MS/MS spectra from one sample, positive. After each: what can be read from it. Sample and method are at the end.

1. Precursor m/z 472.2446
108.0809 38
124.0761 56 C7H10NO+
139.0395 26
150.0916 28
168.0659 49 C8H10NO3+
168.1022 226 C9H14NO2+
180.1023 999 C10H14NO2+
181.1055 107
275.0919 24
275.1757 26
293.1865 102 C16H25N2O3+
303.1707 292 C17H23N2O3+
304.1740 53
331.2017 23
347.1606 262 C18H23N2O5+
348.1637 64
472.2448 24 C25H34N3O6+ (precursor)
Assignment: Ion formula probably C25H34N3O6+. It comes off at 204 s.

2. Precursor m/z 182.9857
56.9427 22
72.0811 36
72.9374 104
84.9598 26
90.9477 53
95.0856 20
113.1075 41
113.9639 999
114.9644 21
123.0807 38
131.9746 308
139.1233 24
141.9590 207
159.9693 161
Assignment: Likely inorganic or metal-containing ion. It comes off at 210 s.

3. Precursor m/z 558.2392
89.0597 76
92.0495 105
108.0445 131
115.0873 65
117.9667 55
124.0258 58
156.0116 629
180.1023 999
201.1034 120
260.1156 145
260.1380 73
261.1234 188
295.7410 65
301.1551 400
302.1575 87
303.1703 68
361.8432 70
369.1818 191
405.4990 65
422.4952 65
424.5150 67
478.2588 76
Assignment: Small ions: 115.0873 C5H11N2O+, 108.0445 C6H6NO+, 92.0495 C6H6N+, 89.0597 C4H9O2+. It comes off at 226 s.

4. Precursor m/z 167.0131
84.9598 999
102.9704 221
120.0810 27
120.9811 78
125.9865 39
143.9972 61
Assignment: Likely inorganic or metal-containing ion. It comes off at 226 s.

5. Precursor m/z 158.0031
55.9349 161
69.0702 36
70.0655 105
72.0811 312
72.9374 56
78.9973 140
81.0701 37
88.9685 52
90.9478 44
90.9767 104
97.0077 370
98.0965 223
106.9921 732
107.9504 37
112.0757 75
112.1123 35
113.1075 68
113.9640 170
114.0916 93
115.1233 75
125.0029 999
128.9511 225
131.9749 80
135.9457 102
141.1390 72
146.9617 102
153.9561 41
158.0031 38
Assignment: Unknown. It comes off at 214 s.

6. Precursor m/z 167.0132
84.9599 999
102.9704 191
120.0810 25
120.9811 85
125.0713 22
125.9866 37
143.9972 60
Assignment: Likely inorganic or metal-containing ion. It comes off at 208 s.

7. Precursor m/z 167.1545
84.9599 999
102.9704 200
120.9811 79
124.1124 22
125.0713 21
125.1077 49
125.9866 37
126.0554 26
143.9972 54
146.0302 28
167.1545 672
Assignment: Ion formula probably C10H19N2+. This spectrum alone may not be enough to confirm it. Much of the strong signal is not assigned to this ion. It comes off at 223 s.

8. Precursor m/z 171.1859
55.0184 22
72.0448 39
72.0811 131 C4H10N+
86.0965 73 C5H12N+
88.9527 39
89.0710 53
95.0856 47
100.1122 960 C6H14N+
101.1156 71
109.1014 44
113.1075 210 C6H13N2+
119.0856 27
125.0965 22
128.1437 45 C8H18N+
130.9669 37
137.0966 199
141.1390 29
142.1469 999
143.1502 83
148.9773 43
149.9407 22
150.0147 26
154.1229 562
155.1070 30
171.1858 201 C10H23N2+ (precursor)
Assignment: Likely formula C10H22N2 ([M+H]+, ion C10H23N2+). It comes off at 209 s.
Chance of each structure for C10H22N2 [M+H]+: 17% N,N,N',N'-tetraethylethene-1,2-diamine, CCN(C=CN(CC)CC)CC; 83% none of these

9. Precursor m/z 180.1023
88.1035 8
89.0598 10
91.8856 8
93.0701 14 C7H9+
95.0855 13 C7H11+
110.0967 19 C7H12N+
111.9685 124
120.0811 100 C8H10N+
121.0652 20 C8H9O+
121.0890 51 C8H11N+•
121.1015 16 C9H13+
123.0266 150
123.0806 54 C8H11O+
129.9793 31
134.0968 17 C9H12N+
135.0809 13 C9H11O+
136.0763 11 C8H10NO+
136.1126 26 C9H14N+
138.0919 117 C8H12NO+
139.0951 9
139.9638 32
152.0609 8
157.9739 24
162.0917 41 C10H12NO+
163.1118 13
164.0709 17 C9H10NO2+
174.1535 8
180.1023 999 C10H14NO2+ (precursor)
Assignment: Ion formula probably C10H14NO2+. It comes off at 199 s.

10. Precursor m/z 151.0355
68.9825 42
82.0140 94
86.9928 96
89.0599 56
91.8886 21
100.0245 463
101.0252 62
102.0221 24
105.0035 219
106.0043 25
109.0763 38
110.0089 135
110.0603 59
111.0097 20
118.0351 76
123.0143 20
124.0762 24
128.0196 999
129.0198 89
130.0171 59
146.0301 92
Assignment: Probably not a sample metabolite as such: magnesium adduct ion, MgC5H7N2O2+. It comes off at 194 s.

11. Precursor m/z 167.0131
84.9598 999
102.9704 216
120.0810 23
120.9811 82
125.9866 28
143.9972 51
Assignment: Likely inorganic or metal-containing ion. It comes off at 197 s.

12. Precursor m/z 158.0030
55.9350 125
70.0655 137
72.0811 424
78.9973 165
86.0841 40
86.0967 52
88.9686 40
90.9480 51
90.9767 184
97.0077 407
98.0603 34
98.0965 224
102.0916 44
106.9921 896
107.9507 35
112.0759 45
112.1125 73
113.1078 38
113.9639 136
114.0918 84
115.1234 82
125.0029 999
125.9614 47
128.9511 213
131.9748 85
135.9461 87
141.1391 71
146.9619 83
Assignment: Unknown. It comes off at 226 s.

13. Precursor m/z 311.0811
83.0858 72 C6H11+
87.0921 56 C4H11N2+
91.8895 157
92.0497 150 C6H6N+ from *c1ccc(N)cc1
108.0445 279 C6H6NO+
123.0265 318 C7H7S+
156.0117 420 C6H6NO2S+ from *S(=O)(=O)c1ccc(N)cc1
156.0769 566 C6H10N3O2+ from *Nc1cc(OC)nc(OC)n1
157.1017 59
200.0721 75 C7H12N4OS+•
202.0505 359 C11H8NO3+
204.1486 69
218.0230 95 C6H8N3O4S+ from *S(=O)(=O)Nc1cc(OC)nc(OC)n1
228.0655 393 C11H8N4O2+•
245.1039 148 C12H13N4O2+
267.7698 70
294.1328 61
311.0809 999 C12H15N4O4S+ (precursor)
Assignment: [M+H]+ of C12H14N4O4S, probably Sulfadimethoxine, COc1cc(NS(=O)(=O)c2ccc(N)cc2)nc(OC)n1. Class: Benzene and substituted derivatives. It comes off at 217 s.
Chance of each structure for C12H14N4O4S [M+H]+: 84% Sulfadimethoxine, COc1cc(NS(=O)(=O)c2ccc(N)cc2)nc(OC)n1; 7% sulphamoprine, COc1cc(OC)nc(NS(=O)(=O)c2ccc(N)cc2)n1; 5% Sulfadoxine, COc1ncnc(NS(=O)(=O)c2ccc(N)cc2)c1OC; 4% none of these

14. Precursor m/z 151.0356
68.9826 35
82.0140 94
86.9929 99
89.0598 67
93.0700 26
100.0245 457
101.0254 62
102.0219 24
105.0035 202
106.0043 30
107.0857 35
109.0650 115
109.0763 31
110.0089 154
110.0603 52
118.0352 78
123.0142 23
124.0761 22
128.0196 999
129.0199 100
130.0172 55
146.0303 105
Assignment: Probably not a sample metabolite as such: magnesium adduct ion, MgC5H7N2O2+. It comes off at 207 s.

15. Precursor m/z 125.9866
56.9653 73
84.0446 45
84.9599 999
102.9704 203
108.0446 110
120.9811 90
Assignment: Probably not a sample metabolite as such: calcium adduct ion, CaC3H4NO2+. It comes off at 212 s.

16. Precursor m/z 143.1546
55.0548 28
56.9653 20
58.0656 22
70.0655 28
72.0811 276 C4H10N+
79.0181 61
84.9599 395
85.0762 84 C4H9N2+
86.0966 47 C5H12N+
88.0234 31
97.0079 36
98.0603 43
98.0966 64 C6H12N+
100.1122 689 C6H14N+
101.1157 32
102.0132 24
102.9704 83
103.9558 23
113.1076 53 C6H13N2+
114.1154 999
115.1188 65
115.1232 34
120.0239 141
120.9811 29
121.9665 151
122.0195 45
126.1281 24
143.1547 176 C8H19N2+ (precursor)
Assignment: Likely formula C8H18N2 ([M+H]+, ion C8H19N2+). It comes off at 204 s.

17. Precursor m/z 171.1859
55.0184 32
72.0447 28
72.0811 128 C4H10N+
86.0966 93 C5H12N+
88.9527 41
89.0711 63
95.0856 46
100.1122 999 C6H14N+
101.1156 66
109.1015 55
113.1075 242 C6H13N2+
119.0858 46
126.1280 20
128.1438 45 C8H18N+
130.9669 55
137.0966 225
141.1392 33
142.1469 931
143.1500 73
148.9773 49
150.0146 25
154.1229 638
155.1067 31
155.1261 39
171.1858 207 C10H23N2+ (precursor)
Assignment: Likely formula C10H22N2 ([M+H]+, ion C10H23N2+). It comes off at 199 s.
Chance of each structure for C10H22N2 [M+H]+: 17% N,N,N',N'-tetraethylethene-1,2-diamine, CCN(C=CN(CC)CC)CC; 83% none of these

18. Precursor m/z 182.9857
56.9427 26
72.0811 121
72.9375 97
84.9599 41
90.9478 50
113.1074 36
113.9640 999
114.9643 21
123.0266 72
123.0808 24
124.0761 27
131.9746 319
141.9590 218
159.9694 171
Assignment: Likely inorganic or metal-containing ion. It comes off at 198 s.

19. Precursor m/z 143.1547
55.0548 22
58.0657 25
70.0655 21
72.0811 281 C4H10N+
79.0181 38
84.9599 363
85.0762 92 C4H9N2+
86.0966 47 C5H12N+
88.0233 26
97.0077 26
98.0602 45
98.0966 59 C6H12N+
100.1122 756 C6H14N+
101.1156 43
102.0132 27
102.9704 75
103.9557 37
113.1075 67 C6H13N2+
114.1154 999
115.1188 69
115.1232 35
116.9722 21
120.0239 120
120.9811 35
121.9664 175
122.0195 22
143.1546 182 C8H19N2+ (precursor)
Assignment: Likely formula C8H18N2 ([M+H]+, ion C8H19N2+). It comes off at 225 s.

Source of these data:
Species: Homo sapiens
Acquired on: Q Exactive
Preparation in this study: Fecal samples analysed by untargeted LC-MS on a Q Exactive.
Material: feces
Clinical group: inflammatory bowel disease
Dataset: IBD Stool Samples Metabolomics
